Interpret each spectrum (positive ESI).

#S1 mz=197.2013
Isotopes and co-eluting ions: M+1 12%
197.2011 = 1.000 C12H25N2+ (precursor)
176.9829 = 0.135
175.9851 = 0.098
158.9724 = 0.067
157.9746 = 0.029
153.9671 = 0.030
127.1231 = 0.125 C7H15N2+ loss of C5H10
116.9859 = 0.049
116.9724 = 0.045
114.9830 = 0.063
100.1125 = 0.244 C6H14N+ loss of C6H11N
98.9758 = 0.107
98.0969 = 0.151 C6H12N+ loss of C6H13N
71.0863 = 0.238 C5H11+
What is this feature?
Tentative composition C12H25N2+. The call may need more than this one scan. Confidence 0.61. RT = 356 s CE 30.

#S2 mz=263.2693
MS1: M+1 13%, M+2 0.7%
161.0658 = 0.091
160.0454 = 0.106
146.1540 = 0.201 C8H20NO+
137.0298 = 0.040
133.1419 = 0.063
132.1383 = 1.000 C7H18NO+
119.0193 = 0.090
98.9757 = 0.095
Identity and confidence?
Tentative composition C14H35N2O2+. Another ion of the same compound would help confirm this. Confidence 0.72. RT = 356 s CE 30.

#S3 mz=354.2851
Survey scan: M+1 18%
352.2633 = 0.062
223.2700 = 0.050
215.8078 = 0.066
124.8943 = 0.052
104.0784 = 0.064
103.0758 = 1.000 C5H11O2+
94.0655 = 0.042
92.0760 = 0.080
88.1126 = 0.105
87.0445 = 0.111 C4H7O2+
71.0861 = 0.050 C5H11+
59.0612 = 0.090
59.0500 = 0.167 C3H7O+
Which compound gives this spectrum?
C17H40NO6+; most likely C17H36O6 as [M+NH4]+. No structure assigned. Class: Organooxygen compounds. A better scan would help confirm this. Confidence 0.88. RT = 356 s CE 30.
Possible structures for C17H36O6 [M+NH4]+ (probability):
CCCCOCCOCCOCOCCOCCOCCCC 0.38
none of these 0.62

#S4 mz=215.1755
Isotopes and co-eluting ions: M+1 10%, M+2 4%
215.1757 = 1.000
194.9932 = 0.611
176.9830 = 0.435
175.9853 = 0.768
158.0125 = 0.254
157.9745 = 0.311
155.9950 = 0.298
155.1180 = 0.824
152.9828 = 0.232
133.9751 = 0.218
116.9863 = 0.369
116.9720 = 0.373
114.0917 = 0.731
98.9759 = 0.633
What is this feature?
By mass alone: 155.1180 C8H15N2O+, 114.0917 C6H12NO+. RT = 356 s CE 30.

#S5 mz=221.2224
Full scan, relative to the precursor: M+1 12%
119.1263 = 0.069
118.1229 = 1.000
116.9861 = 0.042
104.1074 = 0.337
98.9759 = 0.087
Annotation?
By mass alone: 118.1229 C6H16NO+, 104.1074 C5H14NO+. RT = 358 s CE 30.

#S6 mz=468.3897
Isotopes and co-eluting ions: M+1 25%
283.1759 = 0.228 C12H27O7+
177.1125 = 0.087
133.0859 = 0.514
104.1074 = 0.075
92.0782 = 0.180
89.0603 = 1.000
75.8797 = 0.067
71.0863 = 0.066 C5H11+
64.9675 = 0.066
59.0612 = 0.134
Which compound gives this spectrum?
C24H54NO7+; most likely C24H50O7 as [M+NH4]+. No structure assigned. Class: Organooxygen compounds. Confidence 0.87. RT = 358 s CE 30.
Possible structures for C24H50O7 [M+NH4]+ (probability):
Hexaethylene glycol monododecyl ether, CCCCCCCCCCCCOCCOCCOCCOCCOCCOCCO 0.15
CCCCCCCCCCC(C)OCCOCCOCCOCCOCCOCCO (in silico) 0.05
CCCCCCCC(CCCC)OCCOCCOCCOCCOCCOCCO 0.04
none of these 0.76

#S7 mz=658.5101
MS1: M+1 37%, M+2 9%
409.0293 = 0.099
258.9046 = 0.103
206.2279 = 0.103
177.1124 = 0.220 C8H17O4+
133.0861 = 0.788 C6H13O3+
92.0784 = 0.187
89.0603 = 1.000 C4H9O2+
Identity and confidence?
C33H72NO11+; most likely C33H68O11 as [M+NH4]+. No structure assigned. Class: Organooxygen compounds. Confidence 0.76. RT = 358 s CE 30.
Possible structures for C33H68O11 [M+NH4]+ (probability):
C13-Alcohol-10-ethoxylate, CCCCCCCCCCCCCOCCOCCOCCOCCOCCOCCOCCOCCOCCOCCO 0.23
CCCCCCCCCCCC(C)OCCOCCOCCOCCOCCOCCOCCOCCOCCOCCO 0.20
CC(C)CCCCCCCCCCOCCOCCOCCOCCOCCOCCOCCOCCOCCOCCO 0.05
none of these 0.52

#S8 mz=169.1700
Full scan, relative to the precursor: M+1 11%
169.1698 = 1.000 C10H21N2+ (precursor)
167.1541 = 0.046
141.1273 = 0.221
123.1169 = 0.182 C9H15+ loss of CH6N2
111.0920 = 0.183 C6H11N2+ loss of C4H10
110.0969 = 0.065 C7H12N+ loss of C3H9N
100.1125 = 0.189 C6H14N+ loss of C4H7N
89.0714 = 0.053
86.0970 = 0.208 C5H12N+ loss of C5H9N
84.0814 = 0.059 C5H10N+ loss of C5H11N
83.0862 = 0.070 C6H11+ loss of C4H10N2
72.0815 = 0.170 C4H10N+ loss of C6H11N
71.0863 = 0.189 C5H11+ loss of C5H10N2
70.0659 = 0.047 C4H8N+ loss of C6H13N
Best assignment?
Tentative composition C10H21N2+. Confidence 0.56. RT = 359 s CE 30.

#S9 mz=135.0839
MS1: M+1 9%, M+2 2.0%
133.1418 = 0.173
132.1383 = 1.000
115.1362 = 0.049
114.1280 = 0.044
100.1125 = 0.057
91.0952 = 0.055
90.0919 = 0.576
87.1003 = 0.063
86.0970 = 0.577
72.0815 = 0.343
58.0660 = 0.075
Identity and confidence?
By mass alone: 72.0815 C4H10N+. RT = 360 s CE 30.

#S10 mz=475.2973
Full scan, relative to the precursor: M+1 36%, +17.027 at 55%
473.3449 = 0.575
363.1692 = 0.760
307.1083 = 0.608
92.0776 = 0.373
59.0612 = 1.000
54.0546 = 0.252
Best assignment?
Ion formula C28H44O4P+; adduct and structure open. A better scan would help confirm this. Much of the strong signal is not assigned to this ion. RT = 360 s CE 30.

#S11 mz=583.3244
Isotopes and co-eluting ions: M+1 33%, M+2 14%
342.3098 = 0.176
341.3048 = 0.288
317.2307 = 0.161
155.0100 = 1.000 C3H8O5P+
127.9869 = 0.145
108.9529 = 0.149
98.9847 = 0.161 H4O4P+
92.8758 = 0.157
57.0707 = 0.198 C4H9+
51.9366 = 0.122
What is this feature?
Probably LPI 18:0, C27H53O12P, as [M+H-H2O]+. A better scan would help confirm this. Confidence 0.76. RT = 361 s CE 30.

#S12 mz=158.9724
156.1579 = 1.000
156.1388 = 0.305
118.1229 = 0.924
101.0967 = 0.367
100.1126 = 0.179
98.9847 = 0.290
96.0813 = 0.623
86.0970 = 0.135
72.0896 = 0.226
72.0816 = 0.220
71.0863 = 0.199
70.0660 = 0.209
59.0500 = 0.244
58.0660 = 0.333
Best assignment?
Not annotated. The spectrum may be mixed. RT = 361 s CE 30.

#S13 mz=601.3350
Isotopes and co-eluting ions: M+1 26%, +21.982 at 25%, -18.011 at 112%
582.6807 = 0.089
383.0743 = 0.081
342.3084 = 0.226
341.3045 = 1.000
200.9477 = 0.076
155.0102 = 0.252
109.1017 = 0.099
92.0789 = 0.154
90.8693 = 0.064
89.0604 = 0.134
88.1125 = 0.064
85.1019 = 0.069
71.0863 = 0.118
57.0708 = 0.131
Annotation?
Ion formula C27H54O12P+; adduct and structure open. A better scan would help confirm this. RT = 362 s CE 30.

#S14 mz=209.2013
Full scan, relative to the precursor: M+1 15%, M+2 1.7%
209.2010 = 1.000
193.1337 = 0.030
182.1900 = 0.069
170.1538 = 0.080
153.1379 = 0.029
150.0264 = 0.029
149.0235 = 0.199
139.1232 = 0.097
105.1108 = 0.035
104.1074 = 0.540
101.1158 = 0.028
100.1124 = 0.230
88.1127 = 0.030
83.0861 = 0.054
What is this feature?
Tentative composition C13H25N2+. The call may need more than this one scan. RT = 363 s CE 30.

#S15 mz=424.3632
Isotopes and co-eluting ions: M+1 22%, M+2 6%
414.2009 = 0.123
239.1489 = 0.320 C10H23O6+
211.1798 = 0.122
133.0859 = 0.718
92.0806 = 0.107
92.0759 = 0.214
89.0603 = 1.000
88.1125 = 0.261
85.0290 = 0.196 C4H5O2+
59.0613 = 0.490
58.9755 = 0.129
What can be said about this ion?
Tentative composition C22H50NO6+. Confidence 0.74. RT = 363 s CE 30.

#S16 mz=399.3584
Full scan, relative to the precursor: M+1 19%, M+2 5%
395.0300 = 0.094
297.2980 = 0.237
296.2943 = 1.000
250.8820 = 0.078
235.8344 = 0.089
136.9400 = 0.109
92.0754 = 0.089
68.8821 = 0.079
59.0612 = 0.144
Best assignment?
Ion formula C23H47N2O3+; adduct and structure open. A better scan would help confirm this. RT = 363 s CE 30.

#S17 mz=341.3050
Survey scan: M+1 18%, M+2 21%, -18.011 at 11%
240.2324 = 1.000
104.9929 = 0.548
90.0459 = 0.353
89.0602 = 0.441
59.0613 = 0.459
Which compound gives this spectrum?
Tentative composition C21H41O3+. Much of the strong signal is not assigned to this ion. RT = 364 s CE 30.

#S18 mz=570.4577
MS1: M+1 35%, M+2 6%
271.4506 = 0.120
133.0859 = 0.577 C6H13O3+
92.0776 = 0.155
89.0603 = 1.000 C4H9O2+
82.5076 = 0.107
76.2697 = 0.114
52.8622 = 0.094
What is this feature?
Tentative composition C29H64NO9+. Confidence 0.54. RT = 365 s CE 30.

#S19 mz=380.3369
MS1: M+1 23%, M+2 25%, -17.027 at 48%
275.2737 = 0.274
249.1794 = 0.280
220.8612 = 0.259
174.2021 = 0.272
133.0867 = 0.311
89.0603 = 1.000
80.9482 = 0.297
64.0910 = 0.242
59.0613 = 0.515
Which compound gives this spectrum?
Tentatively 3,6,9,12-Tetraoxatetracosan-1-ol, CCCCCCCCCCCCOCCOCCOCCOCCO or a related isomer (C20H42O5, [M+NH4]+). Much of the strong signal is not assigned to this ion. RT = 365 s CE 30.

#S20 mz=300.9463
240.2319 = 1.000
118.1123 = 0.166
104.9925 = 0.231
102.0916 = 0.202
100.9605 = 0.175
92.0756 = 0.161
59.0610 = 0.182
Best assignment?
By mass alone: 59.0610 C2H7N2+. The spectrum may be mixed. RT = 367 s CE 30.

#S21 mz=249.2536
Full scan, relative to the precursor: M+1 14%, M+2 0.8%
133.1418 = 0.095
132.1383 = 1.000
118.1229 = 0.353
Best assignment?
By mass alone: 132.1383 C7H18NO+, 118.1229 C6H16NO+. RT = 368 s CE 30.

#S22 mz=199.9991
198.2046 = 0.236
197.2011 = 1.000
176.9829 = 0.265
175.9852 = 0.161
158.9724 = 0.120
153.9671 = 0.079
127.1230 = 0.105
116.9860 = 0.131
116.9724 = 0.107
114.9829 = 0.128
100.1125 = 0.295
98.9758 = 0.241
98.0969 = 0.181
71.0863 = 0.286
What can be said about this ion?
Not annotated. The spectrum may be mixed. RT = 369 s CE 30.

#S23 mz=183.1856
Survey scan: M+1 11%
183.1855 = 1.000 C11H23N2+ (precursor)
160.0457 = 0.034
142.0350 = 0.050
125.1072 = 0.035 C7H13N2+ loss of C4H10
124.1121 = 0.038 C8H14N+ loss of C3H9N
119.0192 = 0.087
116.9862 = 0.041
113.1077 = 0.029 C6H13N2+ loss of C5H10
100.1125 = 0.189 C6H14N+ loss of C5H9N
98.9758 = 0.096
98.0969 = 0.057 C6H12N+ loss of C5H11N
86.0970 = 0.181 C5H12N+ loss of C6H11N
84.0814 = 0.052 C5H10N+ loss of C6H13N
71.0863 = 0.205 C5H11+
What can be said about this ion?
C11H23N2+; most likely C11H22N2 as [M+H]+. No structure assigned. Confidence 0.82. RT = 370 s CE 30.

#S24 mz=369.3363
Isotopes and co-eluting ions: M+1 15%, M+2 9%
129.0546 = 0.976 C6H9O3+
102.9874 = 0.517
101.0601 = 0.673 C5H9O2+
89.0603 = 0.751
79.9901 = 0.480
71.0862 = 1.000 C5H11+
65.9145 = 0.503
Annotation?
Ion formula C23H45O3+; adduct and structure open. A better scan would help confirm this. Confidence 0.96. RT = 371 s CE 30.

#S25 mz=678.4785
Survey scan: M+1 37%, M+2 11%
483.2839 = 0.252
381.2560 = 0.245
287.7214 = 0.206
247.2064 = 0.276 C17H27O+
145.1507 = 0.206
133.0860 = 0.606 C6H13O3+
92.0771 = 0.434
89.0602 = 1.000 C4H9O2+
85.1020 = 0.288 C6H13+
81.9758 = 0.203
71.9073 = 0.205
58.0067 = 0.200
57.0707 = 0.310 C4H9+
Best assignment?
C35H68NO11+; most likely C35H64O11 as [M+NH4]+. No structure assigned. Confidence 0.76. RT = 372 s CE 30.
Possible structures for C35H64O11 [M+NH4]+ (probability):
CCCCCCCCCc1ccc(OCCOCCOCCOCCOCCOCCOCCOCCOCCOCCO)cc1 0.30
CCCCCCCCCc1ccccc1OCCOCCOCCOCCOCCOCCOCCOCCOCCOCCO 0.05
none of these 0.65

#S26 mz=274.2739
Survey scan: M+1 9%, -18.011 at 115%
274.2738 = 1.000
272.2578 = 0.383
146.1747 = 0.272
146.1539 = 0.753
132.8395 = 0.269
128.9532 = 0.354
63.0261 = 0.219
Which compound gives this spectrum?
Ion formula C16H36NO2+; adduct and structure open. RT = 372 s CE 30.

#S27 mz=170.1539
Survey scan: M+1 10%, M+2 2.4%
170.1539 = 1.000 C10H20NO+ (precursor)
141.1273 = 0.620 C9H17O+ loss of CH3N
123.1169 = 0.562 C9H15+ loss of CH5NO
111.0920 = 0.550
110.0967 = 0.185 C7H12N+ loss of C3H8O
100.1125 = 0.472 C6H14N+ loss of C4H6O
89.0715 = 0.162
86.0970 = 0.534 C5H12N+ loss of C5H8O
84.0814 = 0.169 C5H10N+ loss of C5H10O
83.0862 = 0.220 C6H11+ loss of C4H9NO
72.0815 = 0.472 C4H10N+ loss of C6H10O
72.0451 = 0.126 C3H6NO+ loss of C7H14
71.0863 = 0.518 C5H11+ loss of C5H9NO
70.0659 = 0.148 C4H8N+
Which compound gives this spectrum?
C10H20NO+; most likely C10H19NO as [M+H]+. No structure assigned. Confidence 0.84. RT = 373 s CE 30.

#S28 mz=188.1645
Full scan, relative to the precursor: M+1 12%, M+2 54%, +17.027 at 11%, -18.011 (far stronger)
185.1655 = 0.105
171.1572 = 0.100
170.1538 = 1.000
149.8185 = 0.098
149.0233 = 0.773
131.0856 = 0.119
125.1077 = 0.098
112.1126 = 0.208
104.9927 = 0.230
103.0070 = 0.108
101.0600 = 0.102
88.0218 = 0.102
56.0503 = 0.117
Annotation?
Ion formula C10H22NO2+; adduct and structure open. RT = 374 s CE 30.

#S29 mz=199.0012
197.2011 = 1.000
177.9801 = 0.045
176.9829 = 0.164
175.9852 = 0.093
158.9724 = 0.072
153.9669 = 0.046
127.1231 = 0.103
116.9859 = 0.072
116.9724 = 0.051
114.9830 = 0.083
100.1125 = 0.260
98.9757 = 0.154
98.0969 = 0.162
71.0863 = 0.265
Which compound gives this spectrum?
No confident match or formula. The spectrum may be mixed. RT = 374 s CE 30.

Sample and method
Sample origin: Homo sapiens
Instrument: Thermo Q Exactive Orbitrap
Genotype: IFITM3 overexpression
Material: cultured cells
Strain: THP1
Sample metadata: chromatography: Reversed phase; ACQUITY UPLC HSS T3 (150 x 2.1mm,1.8um); group: THP1 Oe-IFITM3
Project: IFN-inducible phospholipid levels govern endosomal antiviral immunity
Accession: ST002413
